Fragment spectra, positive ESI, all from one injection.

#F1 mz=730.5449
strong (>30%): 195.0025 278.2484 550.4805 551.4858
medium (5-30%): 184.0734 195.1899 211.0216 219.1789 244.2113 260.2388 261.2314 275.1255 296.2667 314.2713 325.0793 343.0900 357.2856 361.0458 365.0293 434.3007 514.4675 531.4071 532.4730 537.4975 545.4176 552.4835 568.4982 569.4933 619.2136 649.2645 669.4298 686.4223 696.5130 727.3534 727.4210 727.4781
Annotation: Ion formula C40H76NO10+; adduct and structure open. This scan alone may not settle the call. Eluted at 8.2 min.

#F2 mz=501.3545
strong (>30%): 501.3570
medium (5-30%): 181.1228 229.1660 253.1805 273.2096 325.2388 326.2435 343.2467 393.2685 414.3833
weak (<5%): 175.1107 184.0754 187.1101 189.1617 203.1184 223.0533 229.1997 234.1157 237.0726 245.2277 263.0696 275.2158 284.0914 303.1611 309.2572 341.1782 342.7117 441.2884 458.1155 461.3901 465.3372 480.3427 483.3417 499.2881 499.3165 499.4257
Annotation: Ranked ion formulas (unconfirmed): C26H49N2O7+ (score 0.10, explains 63%). Eluted at 8.2 min.

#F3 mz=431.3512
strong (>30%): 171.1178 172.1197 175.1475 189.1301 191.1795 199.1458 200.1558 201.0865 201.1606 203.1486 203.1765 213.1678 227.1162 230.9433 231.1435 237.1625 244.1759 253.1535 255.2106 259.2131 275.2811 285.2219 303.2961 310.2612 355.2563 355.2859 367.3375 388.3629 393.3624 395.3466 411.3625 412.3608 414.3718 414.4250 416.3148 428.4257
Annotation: Best ion formula, uncertain: C28H47O3+. Some main peaks are unassigned, so the spectrum may be mixed. Eluted at 8.3 min.

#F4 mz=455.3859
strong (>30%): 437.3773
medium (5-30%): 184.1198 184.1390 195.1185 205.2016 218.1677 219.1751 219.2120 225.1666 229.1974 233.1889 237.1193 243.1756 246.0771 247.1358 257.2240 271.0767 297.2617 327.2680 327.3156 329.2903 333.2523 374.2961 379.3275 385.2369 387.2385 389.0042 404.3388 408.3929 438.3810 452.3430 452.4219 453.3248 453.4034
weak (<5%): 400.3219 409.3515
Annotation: Best ion formula, uncertain: C31H51O2+. This scan alone may not settle the call. (p = 0.78). Eluted at 8.8 min.
Annotated peaks: 219.1751: C15H23O+; 233.1889: C16H25O+; 327.2680: C23H35O+; 437.3773: C31H49O+ (loss of H2O)

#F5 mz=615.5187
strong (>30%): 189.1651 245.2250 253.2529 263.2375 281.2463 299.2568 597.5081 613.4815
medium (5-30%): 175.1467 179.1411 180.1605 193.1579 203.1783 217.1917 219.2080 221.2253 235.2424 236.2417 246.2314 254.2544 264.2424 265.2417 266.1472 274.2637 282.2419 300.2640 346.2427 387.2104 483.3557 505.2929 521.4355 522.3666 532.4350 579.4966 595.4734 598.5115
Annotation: Likely formula C36H70O7 ([M+H]+, ion C36H71O7+). (p = 0.75). Eluted at 8.9 min.
Annotated peaks: 193.1579: C13H21O+; 203.1783: C15H23+; 221.2253: C16H29+; 235.2424: C17H31+; 245.2250: C18H29+; 253.2529: C17H33O+; 263.2375: C18H31O+; 281.2463: C18H33O2+; 299.2568: C18H35O3+; 579.4966: C36H67O5+ (loss of 2 H2O); 597.5081: C36H69O6+ (loss of H2O)

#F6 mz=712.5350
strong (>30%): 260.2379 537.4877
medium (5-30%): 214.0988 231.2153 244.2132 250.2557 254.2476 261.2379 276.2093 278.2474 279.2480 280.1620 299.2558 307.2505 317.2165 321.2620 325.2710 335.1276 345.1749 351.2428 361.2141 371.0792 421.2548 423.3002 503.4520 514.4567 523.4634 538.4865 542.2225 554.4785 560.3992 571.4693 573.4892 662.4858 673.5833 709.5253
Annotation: Tentatively the lipid HexCer 34:3;O3 (C40H73NO9, [M+H]+). This scan alone may not settle the call. (p = 0.69). Eluted at 9.1 min.
Annotated peaks: 254.2476: C16H32NO+; 260.2379: C18H30N+; 278.2474: C18H32NO+; 321.2620: C17H37O5+; 537.4877: C34H65O4+; 554.4785: C33H64NO5+; 571.4693: C37H63O4+; 573.4892: C37H65O4+

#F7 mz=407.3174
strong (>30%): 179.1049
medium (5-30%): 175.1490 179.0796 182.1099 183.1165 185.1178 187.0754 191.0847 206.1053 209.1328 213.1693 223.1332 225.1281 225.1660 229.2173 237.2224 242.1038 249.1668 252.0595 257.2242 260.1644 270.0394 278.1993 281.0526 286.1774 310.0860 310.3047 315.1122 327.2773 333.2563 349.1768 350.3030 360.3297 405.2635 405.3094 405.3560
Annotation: Best ion formula, uncertain: C25H43O4+. This scan alone may not settle the call. Some main peaks are unassigned, so the spectrum may be mixed. Eluted at 9.1 min.

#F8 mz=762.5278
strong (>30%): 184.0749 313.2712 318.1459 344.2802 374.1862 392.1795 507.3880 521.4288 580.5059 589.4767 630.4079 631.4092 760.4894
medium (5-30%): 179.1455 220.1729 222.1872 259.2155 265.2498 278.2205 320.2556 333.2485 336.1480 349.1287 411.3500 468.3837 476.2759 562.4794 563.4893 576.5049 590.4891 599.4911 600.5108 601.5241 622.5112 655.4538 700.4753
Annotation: Best ion formula, uncertain: C40H77NO10P+. Likely class: Glycerophospholipids. (p = 0.79). Eluted at 9.1 min.
Annotated peaks: 184.0749: C12H10NO+; 318.1459: C14H25NO5P+; 336.1480: C18H25O4P+•; 344.2802: C19H38NO4+; 349.1287: C18H21O7+; 374.1862: C21H29NO3P+; 411.3500: C28H45NO+•; 476.2759: C23H43NO7P+; 563.4893: C32H67O7+; 589.4767: C37H66O3P+; 590.4891: C33H69NO5P+; 599.4911: C38H65NO4+•; 600.5108: C35H71NO4P+; 631.4092: C37H60O6P+; 655.4538: C33H68O10P+

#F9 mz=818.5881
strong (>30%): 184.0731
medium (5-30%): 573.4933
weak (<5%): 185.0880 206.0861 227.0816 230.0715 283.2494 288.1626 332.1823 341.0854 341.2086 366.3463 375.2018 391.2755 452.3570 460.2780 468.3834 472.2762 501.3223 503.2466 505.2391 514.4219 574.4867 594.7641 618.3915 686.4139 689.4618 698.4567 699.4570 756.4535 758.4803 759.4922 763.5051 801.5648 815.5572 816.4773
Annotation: Tentatively the lipid PC 36:2;O2 (C44H84NO10P, [M+H]+). (p = 0.64). Eluted at 9.2 min.
Annotated peaks: 184.0731: C5H15NO4P+; 332.1823: C12H31NO7P+

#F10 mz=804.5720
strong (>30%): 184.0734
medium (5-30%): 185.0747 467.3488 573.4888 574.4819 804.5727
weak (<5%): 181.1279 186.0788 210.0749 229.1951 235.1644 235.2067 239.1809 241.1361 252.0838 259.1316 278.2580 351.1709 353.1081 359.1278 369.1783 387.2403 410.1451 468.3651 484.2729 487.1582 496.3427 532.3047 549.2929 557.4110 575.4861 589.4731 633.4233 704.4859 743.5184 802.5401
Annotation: Tentatively the lipid PS 37:1 (C43H82NO10P, [M+H]+). This scan alone may not settle the call. (p = 0.66). Eluted at 9.2 min.
Annotated peaks: 184.0734: C5H15NO4P+; 467.3488: C24H52O6P+; 573.4888: C37H65O4+; 574.4819: C36H64NO4+; 804.5727: C43H83NO10P+ precursor

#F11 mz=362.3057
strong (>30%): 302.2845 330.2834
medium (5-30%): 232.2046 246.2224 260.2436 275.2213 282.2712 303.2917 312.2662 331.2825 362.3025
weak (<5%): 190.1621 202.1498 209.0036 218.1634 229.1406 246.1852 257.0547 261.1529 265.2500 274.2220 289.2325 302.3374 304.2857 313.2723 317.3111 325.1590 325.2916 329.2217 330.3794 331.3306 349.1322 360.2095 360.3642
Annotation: Best ion formula, uncertain: C23H40NO2+. (p = 0.67). Eluted at 9.4 min.
Annotated peaks: 232.2046: C16H26N+; 246.2224: C17H28N+; 302.2845: C21H36N+ (loss of C2H4O2); 303.2917: C21H37N+•; 362.3025: C23H40NO2+ precursor

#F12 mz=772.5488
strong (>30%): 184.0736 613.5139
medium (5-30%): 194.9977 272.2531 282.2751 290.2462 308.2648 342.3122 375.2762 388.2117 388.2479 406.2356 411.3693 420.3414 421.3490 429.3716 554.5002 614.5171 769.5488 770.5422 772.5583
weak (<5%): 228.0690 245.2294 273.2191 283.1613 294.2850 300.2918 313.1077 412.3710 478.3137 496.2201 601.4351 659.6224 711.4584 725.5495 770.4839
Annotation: Probably PC 34:3;O, C42H78NO9P, as [M+H]+. (p = 0.74). Eluted at 9.4 min.
Annotated peaks: 184.0736: C5H15NO4P+; 290.2462: C19H32NO+; 313.1077: C18H17O5+; 388.2117: C22H30NO5+; 388.2479: C23H34NO4+; 429.3716: C29H49O2+

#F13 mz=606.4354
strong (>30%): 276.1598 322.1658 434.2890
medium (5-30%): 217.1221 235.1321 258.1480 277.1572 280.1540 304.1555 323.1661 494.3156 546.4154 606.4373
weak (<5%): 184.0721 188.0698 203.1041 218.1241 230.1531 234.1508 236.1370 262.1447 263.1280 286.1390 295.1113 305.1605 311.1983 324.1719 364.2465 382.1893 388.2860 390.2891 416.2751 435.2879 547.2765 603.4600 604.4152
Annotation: Ranked ion formulas (unconfirmed): C35H60NO7+ (score 0.81, explains 84%). Under C35H60NO7+: peaks explained: 546.4154 C33H56NO5+, 434.2890 C25H40NO5+, 322.1658 C17H24NO5+, 304.1555 C17H22NO4+, 280.1540 C15H22NO4+, 277.1572 C20H21O+, 276.1598 C16H22NO3+, 262.1447 C15H20NO3+, 258.1480 C16H20NO2+, 235.1321 C14H19O3+, 217.1221 C14H17O2+. Eluted at 9.5 min.

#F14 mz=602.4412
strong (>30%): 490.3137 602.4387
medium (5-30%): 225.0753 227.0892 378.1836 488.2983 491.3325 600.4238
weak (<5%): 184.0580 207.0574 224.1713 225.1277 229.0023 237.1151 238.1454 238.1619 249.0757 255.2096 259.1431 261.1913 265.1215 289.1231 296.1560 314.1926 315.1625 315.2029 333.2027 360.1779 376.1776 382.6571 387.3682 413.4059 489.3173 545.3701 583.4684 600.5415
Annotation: Best ion formula, uncertain: C34H61NNaO6+. This scan alone may not settle the call. (p = 0.74). Eluted at 9.7 min.
Annotated peaks: 184.0580: C6H11NNaO4+; 225.0753: C11H13O5+; 225.1277: C16H17O+; 227.0892: C9H16NaO5+; 249.0757: C13H13O5+; 255.2096: C19H27+; 265.1215: C18H17O2+; 314.1926: C14H29NNaO5+; 333.2027: C18H30NaO4+; 360.1779: C18H27NNaO5+; 488.2983: C26H43NNaO6+; 489.3173: C27H46NaO6+; 490.3137: C26H45NNaO6+; 491.3325: C27H48NaO6+; 602.4387: C34H61NNaO6+ precursor

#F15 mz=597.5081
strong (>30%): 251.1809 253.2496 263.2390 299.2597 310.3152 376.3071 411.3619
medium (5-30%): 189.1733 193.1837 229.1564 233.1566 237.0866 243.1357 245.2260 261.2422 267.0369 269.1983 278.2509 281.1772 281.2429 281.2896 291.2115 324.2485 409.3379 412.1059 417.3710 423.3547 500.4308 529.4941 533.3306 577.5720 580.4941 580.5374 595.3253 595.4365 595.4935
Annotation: Best ion formula, uncertain: C36H69O6+. Another ion of the same compound would help confirm this. Some main peaks are unassigned, so the spectrum may be mixed. Eluted at 10.0 min.

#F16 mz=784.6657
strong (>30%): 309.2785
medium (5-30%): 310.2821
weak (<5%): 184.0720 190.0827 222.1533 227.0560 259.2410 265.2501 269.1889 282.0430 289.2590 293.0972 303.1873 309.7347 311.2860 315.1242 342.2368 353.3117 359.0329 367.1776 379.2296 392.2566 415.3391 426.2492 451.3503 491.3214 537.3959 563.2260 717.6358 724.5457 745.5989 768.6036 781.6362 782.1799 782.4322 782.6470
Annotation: Best ion formula, uncertain: C46H90NO8+. Another ion of the same compound would help confirm this. (p = 0.51). Eluted at 10.7 min.
Annotated peaks: 309.2785: C20H37O2+

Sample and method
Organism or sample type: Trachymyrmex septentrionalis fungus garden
MS platform: maXis
Sample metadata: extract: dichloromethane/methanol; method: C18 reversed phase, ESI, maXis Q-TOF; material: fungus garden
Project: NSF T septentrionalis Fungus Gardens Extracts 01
